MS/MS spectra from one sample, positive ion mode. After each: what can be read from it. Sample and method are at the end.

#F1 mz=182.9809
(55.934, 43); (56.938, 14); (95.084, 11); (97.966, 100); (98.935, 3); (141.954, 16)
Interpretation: Reads as inorganic or metal-containing ion. A better scan would help confirm this. tR 36.6 min.

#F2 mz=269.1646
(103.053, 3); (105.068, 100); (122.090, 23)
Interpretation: Tentative composition C17H21N2O+. tR 36.6 min.
Annotated peaks: m/z 105.068 C8H9+
Ranked candidates for C17H20N2O [M+H]+: 0.42 1,3-Diphenethylurea, O=C(NCCc1ccccc1)NCCc1ccccc1 | 0.58 other

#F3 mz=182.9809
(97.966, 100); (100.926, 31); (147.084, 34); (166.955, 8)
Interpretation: Reads as inorganic or metal-containing ion. A better scan would help confirm this. tR 36.7 min.

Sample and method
Organism or sample type: Streptomyces sp.
Instrument: 6530A Q-TOF LC/MS
Preparation in this study: Bacterial extracts at 300 ng/uL, 2 uL injection, reverse phase C18 LC, positive electrospray ionization on an Agilent 6530A Q-TOF.
Study design: Extracts of environmental Streptomyces and Nocardia actinobacterial isolates from Mexico were profiled by LC-MS/MS for natural products discovery. The design is a survey of isolates without treatment groups.
Run details: strain: KL118A; latitude and longitude as deposited: 18.06 N, 89.48 W
Title: Mexican Actinobacterial Isolates
Keywords: Streptomyces, Nocardia, Natural products
Accession: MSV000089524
